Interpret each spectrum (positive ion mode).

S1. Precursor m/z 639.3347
strong (>30%): 579.3182 [C31H47O10+ (H5NaO2 lost)] 637.3597 639.3386 [C31H52NaO12+ (precursor)]
medium (5-30%): 257.2291 399.2513 [C23H36NaO4+] 457.2925 459.2693 [C25H40NaO6+] 519.2952 [C29H43O8+] 520.2878 [C25H44O11+•] 577.3394 580.3211
weak (<5%): 89.0611 119.0844 [C9H11+] 131.0868 133.0848 133.1009 134.1088 145.1000 [C11H13+] 147.1191 156.0747 159.1185 173.1337 177.1111 [C8H17O4+] 227.2002 [C14H27O2+] 242.2896 247.2413 [C18H31+] 339.2264 365.1650 400.2486 460.2718 517.3139 518.3154 553.2991 578.3367 581.3292 636.3866
Annotation?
Tentative composition C31H52NaO12+. This scan alone may not settle the call. (p = 0.73). It comes off at 6.4 min.

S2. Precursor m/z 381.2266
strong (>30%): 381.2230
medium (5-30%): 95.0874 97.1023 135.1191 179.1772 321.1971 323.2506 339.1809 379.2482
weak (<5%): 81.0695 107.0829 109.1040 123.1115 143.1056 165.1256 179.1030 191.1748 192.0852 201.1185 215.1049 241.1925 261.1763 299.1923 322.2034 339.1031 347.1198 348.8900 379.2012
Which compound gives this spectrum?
Composition C19H34NaO6+; not identified further. This scan alone may not settle the call. It comes off at 6.4 min.

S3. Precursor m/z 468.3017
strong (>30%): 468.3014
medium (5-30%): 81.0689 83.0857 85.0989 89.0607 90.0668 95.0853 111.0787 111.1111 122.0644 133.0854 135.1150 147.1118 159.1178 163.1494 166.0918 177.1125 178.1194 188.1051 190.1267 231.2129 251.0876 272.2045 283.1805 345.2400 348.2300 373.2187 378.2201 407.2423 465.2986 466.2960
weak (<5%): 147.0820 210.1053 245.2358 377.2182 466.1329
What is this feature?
Fragments with one fitting formula: 147.1118 C6H15N2O2+, 95.0853 C7H11+, 83.0857 C6H11+. It comes off at 6.4 min.

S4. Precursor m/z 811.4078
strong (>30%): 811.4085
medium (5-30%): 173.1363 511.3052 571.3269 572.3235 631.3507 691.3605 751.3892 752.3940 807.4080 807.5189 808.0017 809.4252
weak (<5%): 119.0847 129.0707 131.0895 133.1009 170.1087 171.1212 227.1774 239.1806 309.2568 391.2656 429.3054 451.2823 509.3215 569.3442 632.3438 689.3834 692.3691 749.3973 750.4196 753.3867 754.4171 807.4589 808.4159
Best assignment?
Tentative composition C39H64NaO16+. This scan alone may not settle the call. It comes off at 6.4 min.

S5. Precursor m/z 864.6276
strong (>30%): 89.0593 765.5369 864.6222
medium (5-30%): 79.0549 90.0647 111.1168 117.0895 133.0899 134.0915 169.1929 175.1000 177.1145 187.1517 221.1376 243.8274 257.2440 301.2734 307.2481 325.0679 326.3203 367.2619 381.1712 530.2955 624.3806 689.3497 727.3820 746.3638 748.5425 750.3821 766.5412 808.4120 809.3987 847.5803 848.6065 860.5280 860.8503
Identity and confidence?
Tentative composition C42H90NO16+. This scan alone may not settle the call. It comes off at 6.4 min.

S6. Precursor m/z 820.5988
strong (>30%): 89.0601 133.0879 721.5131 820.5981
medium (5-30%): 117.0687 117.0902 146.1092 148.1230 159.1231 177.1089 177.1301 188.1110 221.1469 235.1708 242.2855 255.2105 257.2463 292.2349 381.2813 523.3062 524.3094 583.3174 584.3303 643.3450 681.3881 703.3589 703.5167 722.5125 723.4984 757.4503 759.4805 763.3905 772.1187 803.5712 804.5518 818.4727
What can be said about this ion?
Tentative composition C40H86NO15+. This scan alone may not settle the call. It comes off at 6.4 min.

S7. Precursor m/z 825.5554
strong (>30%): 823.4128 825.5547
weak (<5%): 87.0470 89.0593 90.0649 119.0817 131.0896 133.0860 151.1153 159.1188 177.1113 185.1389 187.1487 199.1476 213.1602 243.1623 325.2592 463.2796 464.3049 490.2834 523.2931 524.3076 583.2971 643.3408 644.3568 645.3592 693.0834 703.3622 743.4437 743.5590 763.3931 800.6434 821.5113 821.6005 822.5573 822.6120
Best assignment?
Tentative composition C40H82NaO15+. This ion alone may not settle the call. It comes off at 6.4 min.

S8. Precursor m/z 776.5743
strong (>30%): 89.0591 [C4H9O2+] 133.0859 677.4801 [C36H69O11+ (C2H13NO3 lost)] 776.5762 [C38H82NO14+ (precursor)]
medium (5-30%): 85.0996 99.1162 [C7H15+] 118.0801 177.1132 257.2477 [C16H33O2+] 285.1983 303.2369 394.2296 421.2664 551.3160 595.3762 678.4780 [C35H68NO11+ (C3H14O3 lost)] 679.4962 [C36H71O11+ (C2H11NO3 lost)] 759.5625 760.5429 [C37H78NO14+ (CH4 lost)] 772.4775
weak (<5%): 107.0772 189.1064 210.1186 243.1599 [C13H23O4+] 263.1484 [C12H23O6+] 287.1608 291.2396 521.4280 601.2175 627.4521 658.4250 701.5277 759.5211 767.5535 774.3788 774.9647
Identity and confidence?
[M+NH4]+ of C38H78O14; a weak lead is CCCCCCCCCCCCOCCOCCOCCOCCOCCOCCOCCOCCOCCOCCOCCOCCOCCO or something close to it. This scan alone may not settle the call. (p = 0.62). It comes off at 6.4 min.
Chance of each structure for C38H78O14 [M+NH4]+: CCCCCCCCCCCCOCCOCCOCCOCCOCCOCCOCCOCCOCCOCCOCCOCCOCCO 62%; not listed 38%

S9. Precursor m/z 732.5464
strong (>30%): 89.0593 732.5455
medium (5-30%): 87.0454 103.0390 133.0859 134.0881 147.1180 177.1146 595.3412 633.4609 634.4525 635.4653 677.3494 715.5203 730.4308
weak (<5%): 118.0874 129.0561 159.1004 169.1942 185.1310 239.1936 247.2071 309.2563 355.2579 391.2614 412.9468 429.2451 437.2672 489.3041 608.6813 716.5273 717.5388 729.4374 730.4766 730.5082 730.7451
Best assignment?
Tentative composition C36H78NO13+. It comes off at 6.4 min.

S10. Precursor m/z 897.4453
strong (>30%): 895.4717 897.4470 [C43H70NaO18+ (precursor)]
medium (5-30%): 133.0868 159.1183 253.1935 537.3199 597.3345 657.3618 717.3978 777.4033 835.4487 [C42H68NaO15+ (CH2O3 lost)] 837.4249 838.4268 [C41H67NaO16+•] 893.4398 893.5895 894.5768
weak (<5%): 89.0592 [C4H9O2+] 133.1000 171.1160 [C13H15+] 177.1078 477.2943 [C29H42NaO4+] 538.3204 593.3438 [C34H50NaO7+] 596.3755 598.3448 [C33H51NaO8+•] 599.3341 655.3889 658.3566 659.3738 718.3931 778.4088 804.6111 836.4455 839.4326 893.4880 894.4614
Annotation?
Tentative composition C43H70NaO18+. This scan alone may not settle the call. (p = 0.70). It comes off at 6.5 min.

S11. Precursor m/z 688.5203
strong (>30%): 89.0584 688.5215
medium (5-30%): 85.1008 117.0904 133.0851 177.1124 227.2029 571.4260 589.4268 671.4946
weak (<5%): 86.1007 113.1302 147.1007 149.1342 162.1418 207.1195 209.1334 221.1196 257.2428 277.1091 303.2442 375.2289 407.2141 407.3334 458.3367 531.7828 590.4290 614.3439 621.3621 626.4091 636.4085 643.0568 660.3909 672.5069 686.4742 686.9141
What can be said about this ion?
Ion C34H74NO12+, likely [M+NH4]+ of C34H70O12; structure open. It comes off at 6.5 min.

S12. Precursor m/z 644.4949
strong (>30%): 133.0865 644.4952 [C32H70NO11+ (precursor)]
medium (5-30%): 85.1013 [C6H13+] 89.0589 [C4H9O2+] 169.1982 177.1112 [C8H17O4+] 178.1142 227.2000 [C14H27O2+] 355.7314 581.3362 627.4702 [C32H67O11+ (NH3 lost)] 628.4661 641.3396
weak (<5%): 81.0686 95.0844 [C7H11+] 99.1177 107.0871 135.1167 [C10H15+] 147.1175 [C11H15+] 149.0973 168.1195 189.1642 [C14H21+] 242.2874 292.2334 323.2729 [C24H35+] 394.7657 401.3101 436.0371 507.3004 583.4360 592.3844 592.8865 629.4761 640.3389 641.4041 642.3632
Annotation?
[M+NH4]+ of C32H66O11; a weak lead is CCCCCCCCCCCCOCCOCCOCCOCCOCCOCCOCCOCCOCCOCCO or something close to it. Likely class: Organooxygen compounds. (p = 0.70). It comes off at 6.5 min.
Chance of each structure for C32H66O11 [M+NH4]+: CCCCCCCCCCCCOCCOCCOCCOCCOCCOCCOCCOCCOCCOCCO 70%; not listed 30%

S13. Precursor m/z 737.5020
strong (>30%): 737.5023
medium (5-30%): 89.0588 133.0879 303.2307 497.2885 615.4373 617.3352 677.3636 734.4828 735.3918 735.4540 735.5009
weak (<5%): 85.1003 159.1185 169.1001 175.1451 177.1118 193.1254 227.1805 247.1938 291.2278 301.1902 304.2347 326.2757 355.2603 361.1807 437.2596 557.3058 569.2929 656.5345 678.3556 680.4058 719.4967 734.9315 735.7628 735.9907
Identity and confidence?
Tentative composition C36H74NaO13+. This ion alone may not settle the call. It comes off at 6.5 min.

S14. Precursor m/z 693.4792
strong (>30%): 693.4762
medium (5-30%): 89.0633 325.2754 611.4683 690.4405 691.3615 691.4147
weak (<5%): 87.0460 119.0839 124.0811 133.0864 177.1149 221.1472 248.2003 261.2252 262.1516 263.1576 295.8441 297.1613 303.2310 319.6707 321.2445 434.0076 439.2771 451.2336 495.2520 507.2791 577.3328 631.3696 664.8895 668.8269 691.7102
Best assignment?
Tentative composition C36H69O12+. This scan alone may not settle the call. It comes off at 6.5 min.

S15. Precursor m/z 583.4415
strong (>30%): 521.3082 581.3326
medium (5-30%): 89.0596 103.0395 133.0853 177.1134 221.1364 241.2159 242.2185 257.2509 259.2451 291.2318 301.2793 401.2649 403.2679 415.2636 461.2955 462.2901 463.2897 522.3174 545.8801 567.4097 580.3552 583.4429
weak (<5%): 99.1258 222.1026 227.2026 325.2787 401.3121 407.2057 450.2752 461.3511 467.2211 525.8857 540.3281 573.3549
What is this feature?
Composition C30H63O10+; not identified further. Some main peaks are unassigned, so the spectrum may be mixed. It comes off at 6.5 min.

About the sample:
Source: Homo sapiens
Mass spectrometer: maXis
Study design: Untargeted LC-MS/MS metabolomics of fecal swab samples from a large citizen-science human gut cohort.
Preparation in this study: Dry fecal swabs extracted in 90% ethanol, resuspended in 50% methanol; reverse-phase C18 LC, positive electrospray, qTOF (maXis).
Material: feces
Extract: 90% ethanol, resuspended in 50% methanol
Project: AmericanGut3K dataset
Repository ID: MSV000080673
